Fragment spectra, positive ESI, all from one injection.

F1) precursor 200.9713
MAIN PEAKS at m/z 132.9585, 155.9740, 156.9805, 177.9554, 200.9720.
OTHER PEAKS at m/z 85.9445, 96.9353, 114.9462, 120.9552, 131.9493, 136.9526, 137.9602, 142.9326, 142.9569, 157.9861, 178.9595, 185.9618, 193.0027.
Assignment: Likely inorganic or metal-containing ion. It comes off at 607 s.

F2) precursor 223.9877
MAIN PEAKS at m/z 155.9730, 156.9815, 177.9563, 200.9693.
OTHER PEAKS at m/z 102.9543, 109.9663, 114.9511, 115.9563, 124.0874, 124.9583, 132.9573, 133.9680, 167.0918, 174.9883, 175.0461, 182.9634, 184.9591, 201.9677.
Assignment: Likely inorganic or metal-containing ion. It comes off at 607 s.

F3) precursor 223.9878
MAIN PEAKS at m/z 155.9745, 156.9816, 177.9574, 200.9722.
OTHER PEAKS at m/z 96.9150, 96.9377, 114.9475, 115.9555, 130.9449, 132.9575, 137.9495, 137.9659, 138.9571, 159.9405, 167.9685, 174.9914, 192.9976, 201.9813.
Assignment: Likely inorganic or metal-containing ion. It comes off at 607 s.

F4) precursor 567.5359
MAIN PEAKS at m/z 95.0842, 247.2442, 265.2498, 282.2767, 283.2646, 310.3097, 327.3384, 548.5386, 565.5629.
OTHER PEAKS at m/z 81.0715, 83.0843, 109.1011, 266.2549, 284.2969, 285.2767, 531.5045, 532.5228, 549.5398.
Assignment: Tentative composition C36H71O4+. This scan alone may not settle the call. Much of the strong signal is not assigned to this ion. It comes off at 553 s.

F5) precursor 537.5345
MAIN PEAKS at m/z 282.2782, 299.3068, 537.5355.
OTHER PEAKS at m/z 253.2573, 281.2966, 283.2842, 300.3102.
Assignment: Tentatively N-[2-(hexadecanoylamino)ethyl]hexadecanamide, CCCCCCCCCCCCCCCC(=O)NCCNC(=O)CCCCCCCCCCCCCCC or a related isomer (C34H68N2O2, [M+H]+). Class: Fatty Acyls. It comes off at 569 s.
Structure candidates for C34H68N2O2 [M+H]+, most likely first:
- N-[2-(hexadecanoylamino)ethyl]hexadecanamide, CCCCCCCCCCCCCCCC(=O)NCCNC(=O)CCCCCCCCCCCCCCC 0.66
- not listed 0.34
Peak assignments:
- 281.2966 = C18H37N2+
- 282.2782 = C18H36NO+
- 299.3068 = C18H39N2O+
- 537.5355 = precursor

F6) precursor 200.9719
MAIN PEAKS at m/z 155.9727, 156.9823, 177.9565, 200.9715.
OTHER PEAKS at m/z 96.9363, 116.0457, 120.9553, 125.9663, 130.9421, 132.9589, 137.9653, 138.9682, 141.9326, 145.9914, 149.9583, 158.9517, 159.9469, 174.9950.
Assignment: Likely inorganic or metal-containing ion. It comes off at 608 s.

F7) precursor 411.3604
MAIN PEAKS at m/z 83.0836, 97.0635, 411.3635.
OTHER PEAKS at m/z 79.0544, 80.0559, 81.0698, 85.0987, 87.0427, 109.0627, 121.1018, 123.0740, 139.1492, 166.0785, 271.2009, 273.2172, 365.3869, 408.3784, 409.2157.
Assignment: Tentative composition C29H47O+. This scan alone may not settle the call. It comes off at 542 s.

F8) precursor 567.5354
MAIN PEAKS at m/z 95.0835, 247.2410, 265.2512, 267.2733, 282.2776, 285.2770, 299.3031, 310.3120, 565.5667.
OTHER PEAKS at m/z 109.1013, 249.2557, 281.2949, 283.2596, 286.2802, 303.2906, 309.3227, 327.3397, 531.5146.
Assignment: Tentative composition C36H71O4+. Much of the strong signal is not assigned to this ion. It comes off at 551 s.

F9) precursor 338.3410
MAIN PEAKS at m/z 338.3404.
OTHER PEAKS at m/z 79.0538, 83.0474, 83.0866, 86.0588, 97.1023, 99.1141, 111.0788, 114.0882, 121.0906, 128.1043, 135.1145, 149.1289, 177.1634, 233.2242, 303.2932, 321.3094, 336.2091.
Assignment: Ion formula C22H44NO+; adduct and structure open. This scan alone may not settle the call. It comes off at 597 s.

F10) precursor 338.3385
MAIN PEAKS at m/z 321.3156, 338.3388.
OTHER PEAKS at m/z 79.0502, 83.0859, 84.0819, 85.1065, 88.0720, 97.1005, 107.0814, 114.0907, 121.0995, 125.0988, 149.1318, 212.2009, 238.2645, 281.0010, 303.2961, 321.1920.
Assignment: Not annotated. It comes off at 596 s.

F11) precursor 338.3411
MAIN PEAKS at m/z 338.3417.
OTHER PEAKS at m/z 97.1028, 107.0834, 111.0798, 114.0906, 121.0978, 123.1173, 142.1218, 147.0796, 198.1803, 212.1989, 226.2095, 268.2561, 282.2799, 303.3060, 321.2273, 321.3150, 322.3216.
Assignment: Probably FA 22:1 amide, C22H43NO, as [M+H]+. It comes off at 598 s.

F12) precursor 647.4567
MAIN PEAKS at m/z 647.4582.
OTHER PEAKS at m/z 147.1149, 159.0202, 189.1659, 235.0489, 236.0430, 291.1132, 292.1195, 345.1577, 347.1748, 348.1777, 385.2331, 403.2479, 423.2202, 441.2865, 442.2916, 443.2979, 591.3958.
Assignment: Tentative composition C42H64O3P+. This scan alone may not settle the call. It comes off at 551 s.

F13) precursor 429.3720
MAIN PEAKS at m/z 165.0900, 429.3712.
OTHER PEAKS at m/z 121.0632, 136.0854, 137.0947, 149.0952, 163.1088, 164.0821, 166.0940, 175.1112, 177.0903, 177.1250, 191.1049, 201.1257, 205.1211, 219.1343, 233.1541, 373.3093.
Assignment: Likely formula C29H48O2 ([M+H]+, ion C29H49O2+). Class: Prenol lipids. It comes off at 545 s.
Structure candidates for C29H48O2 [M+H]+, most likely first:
- Cc1c(C)c2c(c(C)c1O)C=CC(C)(CCCC(C)CCCC(C)CCCC(C)C)O2 0.13
- C=C(C)C(CCC(C)CCCC(C)C)CCC1(C)CCc2c(C)c(O)c(C)c(C)c2O1 0.03
- not listed 0.84
Peak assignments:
- 149.0952 = C10H13O+
- 164.0821 = C10H12O2+•
- 165.0900 = C10H13O2+
- 177.0903 = C11H13O2+
- 205.1211 = C13H17O2+
- 233.1541 = C15H21O2+
- 373.3093 = C25H41O2+
- 429.3712 = precursor

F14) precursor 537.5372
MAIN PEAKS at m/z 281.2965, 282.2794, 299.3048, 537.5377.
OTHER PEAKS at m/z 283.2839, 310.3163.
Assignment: Tentatively N-[2-(hexadecanoylamino)ethyl]hexadecanamide, CCCCCCCCCCCCCCCC(=O)NCCNC(=O)CCCCCCCCCCCCCCC or a related isomer (C34H68N2O2, [M+H]+). Class: Fatty Acyls. It comes off at 569 s.
Structure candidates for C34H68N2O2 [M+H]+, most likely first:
- N-[2-(hexadecanoylamino)ethyl]hexadecanamide, CCCCCCCCCCCCCCCC(=O)NCCNC(=O)CCCCCCCCCCCCCCC 0.68
- not listed 0.32
Peak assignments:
- 281.2965 = C18H37N2+
- 282.2794 = C18H36NO+
- 299.3048 = C18H39N2O+
- 537.5377 = precursor

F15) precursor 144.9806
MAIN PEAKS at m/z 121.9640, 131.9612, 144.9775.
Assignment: Likely inorganic or metal-containing ion. It comes off at 568 s.

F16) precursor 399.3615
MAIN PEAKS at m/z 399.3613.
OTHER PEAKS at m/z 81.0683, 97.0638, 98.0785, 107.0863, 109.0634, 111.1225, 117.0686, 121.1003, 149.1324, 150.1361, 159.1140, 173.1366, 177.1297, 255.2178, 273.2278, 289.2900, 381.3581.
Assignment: Likely formula C28H46O ([M+H]+, ion C28H47O+). It comes off at 539 s.

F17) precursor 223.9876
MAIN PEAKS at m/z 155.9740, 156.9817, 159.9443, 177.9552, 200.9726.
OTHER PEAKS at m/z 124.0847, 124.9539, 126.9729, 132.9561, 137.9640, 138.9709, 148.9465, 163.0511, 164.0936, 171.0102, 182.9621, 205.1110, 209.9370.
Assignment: Likely inorganic or metal-containing ion. It comes off at 608 s.

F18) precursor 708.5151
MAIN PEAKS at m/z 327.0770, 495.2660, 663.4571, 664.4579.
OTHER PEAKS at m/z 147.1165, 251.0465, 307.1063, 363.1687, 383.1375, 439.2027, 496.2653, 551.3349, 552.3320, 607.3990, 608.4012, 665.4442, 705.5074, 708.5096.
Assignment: Precursor loses C2H7N to 663.4571. It comes off at 560 s.

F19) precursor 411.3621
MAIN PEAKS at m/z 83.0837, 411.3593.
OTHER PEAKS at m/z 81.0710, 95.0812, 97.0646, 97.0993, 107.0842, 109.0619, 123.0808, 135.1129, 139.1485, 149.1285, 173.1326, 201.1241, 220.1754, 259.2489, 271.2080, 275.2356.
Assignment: Tentative composition C29H47O+. This scan alone may not settle the call. It comes off at 541 s.

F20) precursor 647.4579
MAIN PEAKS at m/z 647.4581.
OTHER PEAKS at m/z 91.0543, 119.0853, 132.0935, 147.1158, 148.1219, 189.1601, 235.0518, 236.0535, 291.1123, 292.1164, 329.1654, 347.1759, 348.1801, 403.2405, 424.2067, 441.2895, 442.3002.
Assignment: Tentatively Irgafos 168, CC(C)(C)c1ccc(OP(Oc2ccc(C(C)(C)C)cc2C(C)(C)C)Oc2ccc(C(C)(C)C)cc2C(C)(C)C)c(C(C)(C)C)c1 (C42H63O3P, [M+H]+). Class: Benzene and substituted derivatives. It comes off at 548 s.
Structure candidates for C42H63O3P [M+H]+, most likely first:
- Irgafos 168, CC(C)(C)c1ccc(OP(Oc2ccc(C(C)(C)C)cc2C(C)(C)C)Oc2ccc(C(C)(C)C)cc2C(C)(C)C)c(C(C)(C)C)c1 0.67
- tris[2-tert-butyl-4-(2-methylpropyl)phenyl] phosphite, CC(C)Cc1ccc(OP(Oc2ccc(CC(C)C)cc2C(C)(C)C)Oc2ccc(CC(C)C)cc2C(C)(C)C)c(C(C)(C)C)c1 0.03
- not listed 0.30
Peak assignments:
- 91.0543 = C7H7+
- 119.0853 = C9H11+
- 132.0935 = C10H12+•
- 147.1158 = C11H15+
- 235.0518 = C12H12O3P+
- 347.1759 = C20H28O3P+
- 403.2405 = C24H36O3P+
- 647.4581 = precursor

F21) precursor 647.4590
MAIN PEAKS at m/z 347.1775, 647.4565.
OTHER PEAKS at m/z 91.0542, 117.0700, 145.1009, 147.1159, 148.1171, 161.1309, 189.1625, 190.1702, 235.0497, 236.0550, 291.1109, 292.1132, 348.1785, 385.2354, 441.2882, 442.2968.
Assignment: Tentative composition C42H64O3P+. This scan alone may not settle the call. It comes off at 550 s.

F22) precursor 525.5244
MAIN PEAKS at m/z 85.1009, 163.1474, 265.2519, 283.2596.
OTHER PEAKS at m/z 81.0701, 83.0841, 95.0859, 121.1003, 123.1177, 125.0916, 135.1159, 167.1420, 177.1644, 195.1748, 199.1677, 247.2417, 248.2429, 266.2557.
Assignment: Likely formula C34H68O3 ([M+H]+, ion C34H69O3+). Class: Fatty Acyls. This scan alone may not settle the call. It comes off at 538 s.
Peak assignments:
- 81.0701 = C6H9+
- 85.1009 = C6H13+
- 95.0859 = C7H11+
- 121.1003 = C9H13+
- 123.1177 = C9H15+
- 135.1159 = C10H15+
- 163.1474 = C12H19+
- 167.1420 = C11H19O+
- 177.1644 = C13H21+
- 195.1748 = C13H23O+
- 247.2417 = C18H31+
- 265.2519 = C18H33O+

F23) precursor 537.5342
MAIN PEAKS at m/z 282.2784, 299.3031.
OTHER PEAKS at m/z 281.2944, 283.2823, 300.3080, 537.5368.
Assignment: Tentatively N-[2-(hexadecanoylamino)ethyl]hexadecanamide, CCCCCCCCCCCCCCCC(=O)NCCNC(=O)CCCCCCCCCCCCCCC or a related isomer (C34H68N2O2, [M+H]+). Class: Fatty Acyls. It comes off at 570 s.
Structure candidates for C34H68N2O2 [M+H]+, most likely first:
- N-[2-(hexadecanoylamino)ethyl]hexadecanamide, CCCCCCCCCCCCCCCC(=O)NCCNC(=O)CCCCCCCCCCCCCCC 0.68
- not listed 0.32
Peak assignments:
- 281.2944 = C18H37N2+
- 282.2784 = C18H36NO+
- 537.5368 = precursor

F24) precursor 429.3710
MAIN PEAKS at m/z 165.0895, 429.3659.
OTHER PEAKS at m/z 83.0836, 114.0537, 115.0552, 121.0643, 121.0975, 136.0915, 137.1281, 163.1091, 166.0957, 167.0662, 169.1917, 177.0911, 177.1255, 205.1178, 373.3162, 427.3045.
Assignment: Ion formula C29H49O2+; adduct and structure open. This scan alone may not settle the call. It comes off at 550 s.

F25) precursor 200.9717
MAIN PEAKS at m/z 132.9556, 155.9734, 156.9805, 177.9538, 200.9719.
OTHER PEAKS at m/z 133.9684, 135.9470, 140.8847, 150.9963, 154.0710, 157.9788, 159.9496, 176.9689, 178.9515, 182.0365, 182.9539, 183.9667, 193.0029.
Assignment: Likely inorganic or metal-containing ion. It comes off at 609 s.

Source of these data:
Sample origin: Homo sapiens
Instrument: maXis
Preparation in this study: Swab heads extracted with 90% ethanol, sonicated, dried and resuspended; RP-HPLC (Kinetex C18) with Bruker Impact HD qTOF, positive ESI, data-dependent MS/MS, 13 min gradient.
Sample: material: feces (swab extract); method: RP C18 LC-MS/MS positive, maXis qTOF; extract: 90% ethanol
Data set: AMG 500 antibiotics 09222016
Tags: Fecal, American Gut, antibiotic
